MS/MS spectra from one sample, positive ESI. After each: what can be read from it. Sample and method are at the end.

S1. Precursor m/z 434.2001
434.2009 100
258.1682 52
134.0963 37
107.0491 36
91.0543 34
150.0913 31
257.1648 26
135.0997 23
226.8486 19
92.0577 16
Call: Best ion formula, uncertain: C22H29N2O7+. The selected precursor is its M+1 isotope peak. Confidence 0.88. Collision energy 30.

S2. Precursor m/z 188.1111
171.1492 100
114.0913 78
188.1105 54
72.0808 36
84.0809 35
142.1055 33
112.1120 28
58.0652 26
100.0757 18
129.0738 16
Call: Ion formula C8H15N2O3+; adduct and structure open. The selected precursor is its M+1 isotope peak. Confidence 0.92. Collision energy 30.

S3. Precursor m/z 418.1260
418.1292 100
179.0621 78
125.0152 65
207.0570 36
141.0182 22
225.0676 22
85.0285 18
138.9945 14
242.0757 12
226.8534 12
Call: Low-mass fragments fit 141.0182 C6H5O4+, 85.0285 C4H5O2+. Tentative formulas, best first: C18H25ClNO8+ 0.09. Collision energy 30.

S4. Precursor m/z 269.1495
269.1496 100 C13H21N2O4+ precursor
84.0808 81 C5H10N+
110.0712 67
140.0705 53 C7H10NO2+
156.0767 45
130.0861 18 C6H12NO2+
224.1280 11 C12H18NO3+ (loss of CH3NO)
226.8490 7
114.0549 7 C5H8NO2+
100.0757 5 C5H10NO+
Call: Best ion formula, uncertain: C13H21N2O4+. Likely class: Carboxylic acids and derivatives. Confidence 0.79. Collision energy 30.

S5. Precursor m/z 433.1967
433.1969 100 C22H29N2O7+ precursor
257.1646 87 C16H21N2O+
134.0963 69 C9H12N+
150.0912 63 C9H12NO+
107.0491 56 C7H7O+
91.0542 51 C7H7+
226.8495 11
226.8533 10
326.1237 6 C15H20NO7+
257.1131 4 C11H17N2O5+
Call: Best ion formula, uncertain: C22H29N2O7+. Confidence 0.90. Collision energy 30.
Chance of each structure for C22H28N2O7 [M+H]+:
O=C(O)C1OC(Oc2ccccc2CNCCNCc2ccccc2)C(O)C(O)C1O (in silico) 7%
O=C(O)C1OC(Oc2ccccc2CN2CCC(n3cccc3)CC2)C(O)C(O)C1O (in silico) 3%
not listed 90%

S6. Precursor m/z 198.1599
95.0604 100 C5H7N2+
154.1338 55 C8H16N3+ (loss of C2H4O)
60.0808 20 C3H10N+
153.1022 6 C8H13N2O+ (loss of C2H7N)
198.1599 5 C10H20N3O+ precursor
Call: Best ion formula, uncertain: C10H20N3O+. Another ion of the same compound would help confirm this. Confidence 0.78. Collision energy 30.

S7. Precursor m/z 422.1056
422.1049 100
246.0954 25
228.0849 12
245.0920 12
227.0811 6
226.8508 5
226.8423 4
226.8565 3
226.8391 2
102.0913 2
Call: Ion formula C14H25KNO11+; adduct and structure open. Another ion of the same compound would help confirm this. Collision energy 30.

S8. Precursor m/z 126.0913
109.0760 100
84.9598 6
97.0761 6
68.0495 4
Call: Best ion formula, uncertain: C7H12NO+. A better scan would help confirm this. Collision energy 30.

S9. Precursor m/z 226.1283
226.1287 100 C8H20NO6+ precursor
97.0761 27
84.0809 25 C5H10N+
208.1179 19 C8H18NO5+ (loss of H2O)
181.1333 18
74.0601 17 C3H8NO+
104.0706 8 C4H10NO2+
96.0445 6 C5H6NO+
86.0602 6 C4H8NO+
190.1074 5 C8H16NO4+ (loss of 2 H2O)
Call: Best ion formula, uncertain: C8H20NO6+. Confidence 0.67. Collision energy 30.

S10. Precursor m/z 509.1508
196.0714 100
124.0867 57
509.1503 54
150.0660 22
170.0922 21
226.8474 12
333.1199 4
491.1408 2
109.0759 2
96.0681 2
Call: Tentative formulas, best first: C21H25N4O11+ 0.52. If right, neutral C21H24N4O11, [M+H]+. Assuming C21H25N4O11+: assigned ions: 333.1199 C15H17N4O5+, 196.0714 C8H10N3O3+, 170.0922 C7H12N3O2+, 150.0660 C7H8N3O+, 124.0867 C6H10N3+. Collision energy 30.

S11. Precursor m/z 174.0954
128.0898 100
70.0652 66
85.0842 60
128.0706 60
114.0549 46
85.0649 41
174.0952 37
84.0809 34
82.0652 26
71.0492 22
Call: Ion formula C7H13N2O3+; adduct and structure open. Likely class: Carboxylic acids and derivatives. The selected precursor is its M+1 isotope peak. Confidence 0.98. Collision energy 30.

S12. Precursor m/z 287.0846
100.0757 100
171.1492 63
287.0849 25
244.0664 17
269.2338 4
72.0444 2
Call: Low-mass fragments fit 100.0757 C5H10NO+. Collision energy 30.

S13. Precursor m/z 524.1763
303.0861 100 C16H15O6+
151.0389 62 C8H7O3+
524.1758 50 C24H30NO12+ precursor
479.1180 43 C22H23O12+ (loss of C2H7N)
123.0439 13 C7H7O2+
139.0390 9 C7H7O3+
348.1435 8 C18H22NO6+
147.0440 7 C9H7O2+
165.0545 6 C9H9O3+
181.0493 6 C9H9O4+
Call: C24H30NO12+; most likely C24H26O12 as [M+NH4]+. No structure assigned. Confidence 0.85. Collision energy 30.

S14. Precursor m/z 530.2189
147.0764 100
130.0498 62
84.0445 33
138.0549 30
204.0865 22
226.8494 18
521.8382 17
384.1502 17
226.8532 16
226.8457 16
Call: Low-mass fragments fit 147.0764 C5H11N2O3+, 138.0549 C7H8NO2+, 130.0498 C5H8NO3+, 84.0445 C4H6NO+. Collision energy 30.

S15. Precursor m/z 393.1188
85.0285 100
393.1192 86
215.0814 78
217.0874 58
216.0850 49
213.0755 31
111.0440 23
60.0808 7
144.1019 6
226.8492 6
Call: Precursor loses C6H8O6 to 217.0874. Low-mass fragments fit 144.1019 C7H14NO2+, 111.0440 C6H7O2+, 85.0285 C4H5O2+, 60.0808 C3H10N+. Collision energy 30.

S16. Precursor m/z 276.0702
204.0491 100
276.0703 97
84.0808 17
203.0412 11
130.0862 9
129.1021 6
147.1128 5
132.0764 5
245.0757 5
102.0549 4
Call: Low-mass fragments fit 130.0862 C6H12NO2+, 84.0808 C5H10N+. Collision energy 30.

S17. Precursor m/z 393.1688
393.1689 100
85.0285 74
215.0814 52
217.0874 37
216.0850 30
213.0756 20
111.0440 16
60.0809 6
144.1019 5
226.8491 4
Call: Low-mass fragments fit 144.1019 C7H14NO2+, 111.0440 C6H7O2+, 85.0285 C4H5O2+, 60.0809 C3H10N+. Collision energy 30.

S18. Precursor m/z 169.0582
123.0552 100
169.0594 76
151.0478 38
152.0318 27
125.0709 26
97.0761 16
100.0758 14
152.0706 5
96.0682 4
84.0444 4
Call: C5H10N2NaO3+; most likely C5H10N2O3 as [M+Na]+. No structure assigned. Collision energy 30.

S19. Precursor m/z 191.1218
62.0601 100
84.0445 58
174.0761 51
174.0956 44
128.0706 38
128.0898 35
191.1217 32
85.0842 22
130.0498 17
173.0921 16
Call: C7H16N3O3+; most likely C7H15N3O3 as [M+H]+. No structure assigned. Likely class: Carboxylic acids and derivatives. The selected precursor is its M+1 isotope peak. Confidence 0.92. Collision energy 30.

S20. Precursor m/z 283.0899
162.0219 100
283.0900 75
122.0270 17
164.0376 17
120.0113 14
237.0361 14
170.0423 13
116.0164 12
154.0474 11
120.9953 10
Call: Ion formula C10H16N2NaO6+; adduct and structure open. Another ion of the same compound would help confirm this. Much of the strong signal is not assigned to this ion. Collision energy 30.

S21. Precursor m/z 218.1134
130.0498 100 C5H8NO3+ (loss of C3H8N2O)
218.1134 77 C8H16N3O4+ precursor
84.0444 49 C4H6NO+
147.0764 34 C5H11N2O3+ (loss of C3H5NO)
101.0709 15 C4H9N2O+
201.0869 14 C8H13N2O4+ (loss of NH3)
172.0604 12 C7H10NO4+ (loss of CH6N2)
89.0709 11 C3H9N2O+
184.0603 10
171.0763 10 C7H11N2O3+ (loss of CH5NO)
Call: [M+H]+ of C8H15N3O4; probably Alanyl-l-glutamine, CC(N)C(=O)NC(CCC(N)=O)C(=O)O or a near isomer. Confidence 0.72. Collision energy 30.
Chance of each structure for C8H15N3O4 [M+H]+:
Alanyl-l-glutamine, CC(N)C(=O)NC(CCC(N)=O)C(=O)O 72%
not listed 28%

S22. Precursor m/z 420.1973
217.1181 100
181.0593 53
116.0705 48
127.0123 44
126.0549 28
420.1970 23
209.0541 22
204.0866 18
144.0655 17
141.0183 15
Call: Precursor loses C8H13NO5 to 217.1181. Low-mass fragments fit 144.0655 C6H10NO3+, 141.0183 C6H5O4+, 126.0549 C6H8NO2+, 116.0705 C5H10NO2+. Collision energy 30.

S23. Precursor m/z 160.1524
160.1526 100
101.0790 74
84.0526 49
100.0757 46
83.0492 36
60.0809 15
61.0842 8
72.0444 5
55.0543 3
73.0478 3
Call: Ion formula C8H19N2O+; adduct and structure open. The selected precursor is its M+1 isotope peak. Collision energy 30.

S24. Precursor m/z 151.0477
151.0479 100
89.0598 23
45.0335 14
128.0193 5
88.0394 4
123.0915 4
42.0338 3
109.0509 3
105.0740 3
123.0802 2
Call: Ion formula C5H8N2NaO2+; adduct and structure open. Another ion of the same compound would help confirm this. Collision energy 30.

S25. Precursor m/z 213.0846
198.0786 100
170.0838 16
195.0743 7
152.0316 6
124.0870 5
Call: Ion formula C7H14N2NaO4+; adduct and structure open. Another ion of the same compound would help confirm this. Collision energy 30.

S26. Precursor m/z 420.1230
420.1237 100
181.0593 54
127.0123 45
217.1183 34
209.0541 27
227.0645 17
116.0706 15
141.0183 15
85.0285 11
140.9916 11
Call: Best ion formula, uncertain: C18H25ClNO8+. The selected precursor is its M+2 isotope peak. Collision energy 30.

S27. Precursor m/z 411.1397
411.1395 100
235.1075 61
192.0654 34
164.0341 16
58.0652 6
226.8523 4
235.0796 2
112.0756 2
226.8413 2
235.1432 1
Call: Precursor loses C6H8O6 to 235.1075. Tentative formulas, best first: C18H23N2O9+ 0.83. If right, neutral C18H22N2O9, [M+H]+. Assuming C18H23N2O9+: main product ions: 235.1075 C12H15N2O3+, 192.0654 C10H10NO3+, 164.0341 C8H6NO3+, 58.0652 C3H8N+. Collision energy 30.

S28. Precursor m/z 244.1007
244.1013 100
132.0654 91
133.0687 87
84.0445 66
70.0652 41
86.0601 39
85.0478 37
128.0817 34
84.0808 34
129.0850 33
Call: C10H15N2O5+; most likely C10H14N2O5 as [M+H]+. No structure assigned. The selected precursor is its M+1 isotope peak. Confidence 0.90. Collision energy 30.

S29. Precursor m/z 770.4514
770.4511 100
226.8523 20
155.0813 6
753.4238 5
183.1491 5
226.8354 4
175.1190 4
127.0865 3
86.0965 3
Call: Precursor loses NH3 to 753.4238. Low-mass fragments fit 155.0813 C7H11N2O2+, 127.0865 C6H11N2O+, 86.0965 C5H12N+. Collision energy 30.

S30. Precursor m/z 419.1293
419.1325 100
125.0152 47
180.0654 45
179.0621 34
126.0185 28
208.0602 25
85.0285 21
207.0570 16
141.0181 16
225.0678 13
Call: Ion formula C18H25ClNO8+; adduct and structure open. Likely class: Organooxygen compounds. The selected precursor is its M+1 isotope peak. Confidence 0.97. Collision energy 30.

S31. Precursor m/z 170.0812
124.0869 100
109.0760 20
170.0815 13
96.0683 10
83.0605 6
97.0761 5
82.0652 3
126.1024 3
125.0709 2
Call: Ion formula C8H12NO3+; adduct and structure open. May be an in-source fragment. Collision energy 30.

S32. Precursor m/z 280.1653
134.0600 100 C8H8NO+
280.1656 27 C14H22N3O3+ precursor
106.0651 5 C7H8N+
Call: C14H22N3O3+; most likely C14H21N3O3 as [M+H]+. No structure assigned. Confidence 0.81. Collision energy 30.

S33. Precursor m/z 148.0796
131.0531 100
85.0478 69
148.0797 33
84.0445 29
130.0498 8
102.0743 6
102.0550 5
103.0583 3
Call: Ion formula C5H11N2O3+; adduct and structure open. The selected precursor is its M+1 isotope peak. Collision energy 30.

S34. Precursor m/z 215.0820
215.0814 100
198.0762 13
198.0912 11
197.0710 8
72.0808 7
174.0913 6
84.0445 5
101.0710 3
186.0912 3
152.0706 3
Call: C12H11N2O2+; most likely C12H10N2O2 as [M+H]+. No structure assigned. Collision energy 30.
